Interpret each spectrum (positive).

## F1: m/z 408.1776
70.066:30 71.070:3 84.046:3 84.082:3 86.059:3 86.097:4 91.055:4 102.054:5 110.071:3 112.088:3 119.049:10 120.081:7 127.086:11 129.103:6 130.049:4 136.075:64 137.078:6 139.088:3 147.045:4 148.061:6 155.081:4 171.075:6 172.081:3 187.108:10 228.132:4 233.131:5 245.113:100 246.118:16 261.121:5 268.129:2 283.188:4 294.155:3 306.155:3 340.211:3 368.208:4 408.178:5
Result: [M+H]+ of C19H25N3O7; probably Tyr-Pro-Glu, NC(Cc1ccc(O)cc1)C(=O)N1CCCC1C(=O)NC(CCC(=O)O)C(=O)O or a near isomer. (p = 0.73). RT = 0.8 min.
Structure candidates for C19H25N3O7 [M+H]+, most likely first: 73% Tyr-Pro-Glu, NC(Cc1ccc(O)cc1)C(=O)N1CCCC1C(=O)NC(CCC(=O)O)C(=O)O; 27% not listed
Assigned peaks: 408.178: C19H26N3O7+ precursor; 245.113: C10H17N2O5+; 187.108: C8H15N2O3+; 155.081: C7H11N2O2+; 148.061: C5H10NO4+; 147.045: C9H7O2+; 136.075: C8H10NO+; 130.049: C5H8NO3+; 129.103: C6H13N2O+; 127.086: C6H11N2O+; 120.081: C8H10N+; 119.049: C8H7O+; 102.054: C4H8NO2+; 70.066: C4H8N+

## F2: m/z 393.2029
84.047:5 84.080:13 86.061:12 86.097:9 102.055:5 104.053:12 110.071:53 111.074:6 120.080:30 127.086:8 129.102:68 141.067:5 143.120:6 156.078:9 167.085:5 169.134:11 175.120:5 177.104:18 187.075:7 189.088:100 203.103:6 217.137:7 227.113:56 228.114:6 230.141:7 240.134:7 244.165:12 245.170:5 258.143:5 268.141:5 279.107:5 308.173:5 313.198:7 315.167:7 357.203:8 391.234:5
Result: Low-mass fragments fit 169.134 C9H17N2O+, 120.080 C8H10N+, 110.071 C5H8N3+, 102.055 C4H8NO2+, 86.097 C5H12N+, 86.061 C4H8NO+, 84.080 C5H10N+. Possible markers: 120.080 (phenylalanine immonium), 110.071 (histidine immonium). RT = 1.0 min

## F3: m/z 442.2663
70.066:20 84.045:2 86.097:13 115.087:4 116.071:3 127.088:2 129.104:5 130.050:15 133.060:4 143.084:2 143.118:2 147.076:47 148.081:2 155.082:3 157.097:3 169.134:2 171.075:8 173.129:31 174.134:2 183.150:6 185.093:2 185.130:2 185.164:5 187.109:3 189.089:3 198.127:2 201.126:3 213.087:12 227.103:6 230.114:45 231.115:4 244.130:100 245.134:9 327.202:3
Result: C20H36N5O6+; most likely C20H35N5O6 as [M+H]+. No structure assigned. (p = 0.88). RT = 1.0 min.
Structure candidates for C20H35N5O6 [M+H]+, most likely first: 8% CCC(C)C(N)C(=O)NC(C(=O)N1CCCC1C(=O)NC(CC(N)=O)C(=O)O)C(C)C (in silico); 4% CC(C)CC(N)C(=O)NC(C(=O)N1CCCC1C(=O)NC(CC(N)=O)C(=O)O)C(C)C (in silico); 88% not listed
Assigned peaks: 244.130: C10H18N3O4+; 230.114: C9H16N3O4+; 227.103: C10H15N2O4+; 213.087: C9H13N2O4+; 185.164: C10H21N2O+; 183.150: C10H19N2O+; 173.129: C8H17N2O2+; 147.076: C5H11N2O3+; 133.060: C4H9N2O3+; 130.050: C5H8NO3+; 115.087: C5H11N2O+; 86.097: C5H12N+; 70.066: C4H8N+

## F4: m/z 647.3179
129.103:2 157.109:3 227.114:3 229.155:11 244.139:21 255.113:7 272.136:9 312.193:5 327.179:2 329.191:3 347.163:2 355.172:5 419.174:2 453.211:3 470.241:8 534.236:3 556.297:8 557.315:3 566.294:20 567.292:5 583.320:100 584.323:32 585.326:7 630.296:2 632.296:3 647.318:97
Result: Ion formula probably C26H47N8O9S+. (p = 0.87). RT = 1.1 min.
Assigned peaks: 647.318: C26H47N8O9S+ precursor; 583.320: C25H43N8O8+ loss of CH4OS; 567.292: C21H43N8O8S+ loss of C5H4O; 566.294: C25H40N7O8+ loss of CH7NOS; 272.136: C10H18N5O4+; 229.155: C11H21N2O3+

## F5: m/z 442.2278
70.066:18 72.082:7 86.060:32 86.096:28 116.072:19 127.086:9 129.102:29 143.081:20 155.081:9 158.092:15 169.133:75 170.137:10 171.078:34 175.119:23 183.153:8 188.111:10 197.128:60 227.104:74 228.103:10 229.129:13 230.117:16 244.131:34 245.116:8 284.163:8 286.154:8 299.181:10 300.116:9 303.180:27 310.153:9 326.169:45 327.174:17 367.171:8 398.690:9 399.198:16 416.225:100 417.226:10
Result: Low-mass fragments fit 158.092 C6H12N3O2+, 86.096 C5H12N+, 86.060 C4H8NO+, 70.066 C4H8N+. Possible markers: 86.096 (leucine or isoleucine immonium), 70.066 (proline immonium). RT = 1.4 min

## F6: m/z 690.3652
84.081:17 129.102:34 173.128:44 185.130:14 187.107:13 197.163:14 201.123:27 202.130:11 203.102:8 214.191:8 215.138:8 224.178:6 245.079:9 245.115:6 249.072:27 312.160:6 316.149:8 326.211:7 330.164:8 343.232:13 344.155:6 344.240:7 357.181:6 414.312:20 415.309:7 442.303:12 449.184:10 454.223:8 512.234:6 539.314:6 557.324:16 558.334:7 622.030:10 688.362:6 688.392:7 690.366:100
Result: Low-mass fragments fit 84.081 C5H10N+. Possible markers: 84.081 (lysine or pipecolate immonium). RT = 1.4 min

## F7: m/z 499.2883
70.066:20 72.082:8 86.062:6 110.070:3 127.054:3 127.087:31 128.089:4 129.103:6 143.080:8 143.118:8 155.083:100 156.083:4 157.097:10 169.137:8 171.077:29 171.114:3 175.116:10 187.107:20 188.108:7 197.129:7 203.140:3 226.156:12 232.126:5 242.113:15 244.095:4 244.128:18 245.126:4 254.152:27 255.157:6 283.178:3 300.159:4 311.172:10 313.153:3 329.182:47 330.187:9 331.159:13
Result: Ion formula probably C22H39N6O7+. (p = 0.67). RT = 1.5 min.
Assigned peaks: 329.182: C14H25N4O5+; 311.172: C14H23N4O4+; 244.128: C8H16N6O3+•; 242.113: C10H16N3O4+; 197.129: C10H17N2O2+; 187.107: C8H15N2O3+; 171.077: C7H11N2O3+; 157.097: C7H13N2O2+; 143.118: C7H15N2O+; 127.087: C6H11N2O+; 70.066: C4H8N+

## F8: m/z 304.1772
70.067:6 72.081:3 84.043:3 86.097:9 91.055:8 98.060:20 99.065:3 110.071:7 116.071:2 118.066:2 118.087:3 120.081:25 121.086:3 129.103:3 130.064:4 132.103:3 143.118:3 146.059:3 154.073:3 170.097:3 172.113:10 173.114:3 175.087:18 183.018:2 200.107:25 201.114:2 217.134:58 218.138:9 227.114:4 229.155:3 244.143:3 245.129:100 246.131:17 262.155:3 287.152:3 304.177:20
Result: [M+H]+ of C15H21N5O2; probably N=C(N)NCCCC1NC(=O)C(Cc2ccccc2)NC1=O or a near isomer. Class: Carboxylic acids and derivatives. (p = 0.77). RT = 0.9 min.
Structure candidates for C15H21N5O2 [M+H]+, most likely first: 77% N=C(N)NCCCC1NC(=O)C(Cc2ccccc2)NC1=O; 23% not listed
Assigned peaks: 304.177: C15H22N5O2+ precursor; 245.129: C14H17N2O2+ loss of CH5N3; 217.134: C13H17N2O+ loss of C2H5N3O; 200.107: C13H14NO+; 175.087: C10H11N2O+; 172.113: C12H14N+; 120.081: C8H10N+; 110.071: C5H8N3+; 98.060: C5H8NO+; 91.055: C7H7+; 86.097: C5H12N+

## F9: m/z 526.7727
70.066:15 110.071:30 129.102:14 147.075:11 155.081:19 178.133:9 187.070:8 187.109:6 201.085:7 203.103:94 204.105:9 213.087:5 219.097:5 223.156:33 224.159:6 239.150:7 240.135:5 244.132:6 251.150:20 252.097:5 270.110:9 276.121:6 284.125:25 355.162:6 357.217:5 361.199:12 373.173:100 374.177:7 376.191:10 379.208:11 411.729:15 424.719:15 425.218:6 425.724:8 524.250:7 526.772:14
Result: Low-mass fragments fit 129.102 C6H13N2O+, 110.071 C5H8N3+. Possible markers: 110.071 (histidine immonium). RT = 1.2 min

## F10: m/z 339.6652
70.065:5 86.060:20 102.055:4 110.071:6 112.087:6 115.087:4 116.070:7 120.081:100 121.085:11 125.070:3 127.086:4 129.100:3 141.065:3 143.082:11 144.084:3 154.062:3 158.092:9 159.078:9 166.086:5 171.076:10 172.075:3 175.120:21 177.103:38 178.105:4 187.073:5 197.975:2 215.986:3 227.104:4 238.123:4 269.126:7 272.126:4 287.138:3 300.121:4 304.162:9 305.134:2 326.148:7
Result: Low-mass fragments fit 120.081 C8H10N+, 116.070 C5H10NO2+, 112.087 C5H10N3+, 110.071 C5H8N3+, 86.060 C4H8NO+. Possible markers: 120.081 (phenylalanine immonium). RT = 1.2 min

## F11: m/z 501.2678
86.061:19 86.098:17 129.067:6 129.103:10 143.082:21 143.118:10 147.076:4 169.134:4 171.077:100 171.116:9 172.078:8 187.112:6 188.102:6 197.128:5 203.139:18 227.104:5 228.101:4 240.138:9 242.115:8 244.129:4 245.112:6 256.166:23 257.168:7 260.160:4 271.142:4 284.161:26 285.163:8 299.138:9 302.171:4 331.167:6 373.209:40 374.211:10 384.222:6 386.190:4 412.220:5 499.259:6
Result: C21H37N6O8+; most likely C21H36N6O8 as [M+H]+. No structure assigned. (p = 0.90). RT = 1.2 min.
Structure candidates for C21H36N6O8 [M+H]+, most likely first: 11% CCC(C)C(NC(=O)CNC(=O)C1CC(O)CN1C(=O)C(C)NC(=O)CN)C(=O)NC(C)C(=O)O (in silico); 89% not listed
Assigned peaks: 412.220: C18H30N5O6+ loss of C3H7NO2; 373.209: C16H29N4O6+; 302.171: C13H24N3O5+; 284.161: C13H22N3O4+; 260.160: C11H22N3O4+; 256.166: C12H22N3O3+; 240.138: C16H18NO+; 203.139: C9H19N2O3+; 197.128: C10H17N2O2+; 188.102: C7H14N3O3+; 187.112: C13H15O+; 171.077: C7H11N2O3+; 147.076: C5H11N2O3+; 143.118: C7H15N2O+; 143.082: C6H11N2O2+; 129.103: C6H13N2O+; 86.061: C4H8NO+

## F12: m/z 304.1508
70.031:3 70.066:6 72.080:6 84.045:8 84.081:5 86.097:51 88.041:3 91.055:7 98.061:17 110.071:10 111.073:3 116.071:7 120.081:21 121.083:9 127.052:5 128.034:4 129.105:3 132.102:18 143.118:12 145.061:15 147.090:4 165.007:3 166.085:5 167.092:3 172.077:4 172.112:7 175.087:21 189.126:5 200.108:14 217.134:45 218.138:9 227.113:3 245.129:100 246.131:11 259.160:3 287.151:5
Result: C12H22N3O6+; most likely C12H21N3O6 as [M+H]+. No structure assigned. RT = 0.9 min

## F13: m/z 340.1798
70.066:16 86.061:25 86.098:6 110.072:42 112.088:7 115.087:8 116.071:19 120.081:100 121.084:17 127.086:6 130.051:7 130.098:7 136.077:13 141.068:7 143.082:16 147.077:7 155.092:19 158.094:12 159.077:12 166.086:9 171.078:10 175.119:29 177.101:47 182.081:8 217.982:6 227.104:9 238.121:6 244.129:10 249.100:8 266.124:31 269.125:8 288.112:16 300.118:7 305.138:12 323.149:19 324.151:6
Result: Low-mass fragments fit 155.092 C6H11N4O+, 143.082 C6H11N2O2+, 130.098 C5H12N3O+, 120.081 C8H10N+, 116.071 C5H10NO2+, 115.087 C5H11N2O+. Possible markers: 120.081 (phenylalanine immonium). RT = 1.1 min

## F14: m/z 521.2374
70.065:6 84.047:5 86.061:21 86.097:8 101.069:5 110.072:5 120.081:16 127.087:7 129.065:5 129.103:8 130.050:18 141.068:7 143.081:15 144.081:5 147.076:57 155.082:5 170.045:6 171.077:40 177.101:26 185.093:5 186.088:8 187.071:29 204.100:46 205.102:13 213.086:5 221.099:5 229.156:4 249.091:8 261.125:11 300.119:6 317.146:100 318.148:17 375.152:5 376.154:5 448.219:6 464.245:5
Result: C23H33N6O8+; most likely C23H32N6O8 as [M+H]+. No structure assigned. (p = 0.82). RT = 1.4 min.
Structure candidates for C23H32N6O8 [M+H]+, most likely first: 21% NCC(=O)NC(Cc1ccccc1)C(=O)N1CC(O)CC1C(=O)NCC(=O)NC(CCC(N)=O)C(=O)O (in silico); 79% not listed
Assigned peaks: 448.219: C21H30N5O6+ loss of C2H3NO2; 375.152: C14H23N4O8+; 317.146: C12H21N4O6+; 300.119: C12H18N3O6+; 261.125: C17H15N3+•; 249.091: C17H13O2+; 187.071: C7H11N2O4+; 186.088: C7H12N3O3+; 185.093: C8H13N2O3+; 177.101: C10H13N2O+; 171.077: C7H11N2O3+; 170.045: C7H8NO4+; 155.082: C7H11N2O2+; 147.076: C5H11N2O3+; 143.081: C6H11N2O2+; 130.050: C5H8NO3+; 129.103: C6H13N2O+; 127.087: C6H11N2O+; 120.081: C8H10N+; 110.072: C5H8N3+; 86.097: C5H12N+; 86.061: C4H8NO+; 70.065: C4H8N+

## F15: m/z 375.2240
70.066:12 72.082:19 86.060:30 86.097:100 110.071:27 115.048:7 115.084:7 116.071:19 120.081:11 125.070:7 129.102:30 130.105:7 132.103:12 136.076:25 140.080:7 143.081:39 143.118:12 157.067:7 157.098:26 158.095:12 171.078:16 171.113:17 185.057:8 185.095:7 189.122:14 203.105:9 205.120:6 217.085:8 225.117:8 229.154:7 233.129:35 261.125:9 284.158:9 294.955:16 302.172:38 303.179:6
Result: Low-mass fragments fit 143.118 C7H15N2O+, 136.076 C8H10NO+, 129.102 C6H13N2O+, 120.081 C8H10N+, 116.071 C5H10NO2+, 110.071 C5H8N3+, 86.097 C5H12N+, 86.060 C4H8NO+. Possible markers: 136.076 (tyrosine immonium), 110.071 (histidine immonium), 86.097 (leucine or isoleucine immonium). RT = 1.3 min

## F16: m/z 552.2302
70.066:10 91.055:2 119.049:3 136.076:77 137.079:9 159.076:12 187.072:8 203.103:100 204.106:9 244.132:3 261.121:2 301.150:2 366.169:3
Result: [M+H]+ of C24H33N5O10; a weak lead is CC(NC(=O)C(N)CC(=O)O)C(=O)NC(Cc1ccc(O)cc1)C(=O)N1CCCC1C(=O)NC(CO)C(=O)O or something close to it. Class: Polypeptides. (p = 0.51). RT = 1.0 min.
Structure candidates for C24H33N5O10 [M+H]+, most likely first: 24% CC(NC(=O)C(N)CC(=O)O)C(=O)NC(Cc1ccc(O)cc1)C(=O)N1CCCC1C(=O)NC(CO)C(=O)O; 3% NCC(=O)NC(CCC(=O)O)C(=O)NC(Cc1ccc(O)cc1)C(=O)N1CCCC1C(=O)NC(CO)C(=O)O (in silico); 73% not listed
Assigned peaks: 203.103: C8H15N2O4+; 187.072: C7H11N2O4+; 159.076: C6H11N2O3+; 136.076: C8H10NO+; 70.066: C4H8N+

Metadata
Source: Bifidobacterium longum subsp. infantis
Acquired on: impact HD
Medium: diluted BHI
Time: 48 h
Extract: methanol-water (1:1)
Material: bacterial culture
Setting: anaerobic
Strain: ATCC 15697
Treatment: no compound mix (control)
Data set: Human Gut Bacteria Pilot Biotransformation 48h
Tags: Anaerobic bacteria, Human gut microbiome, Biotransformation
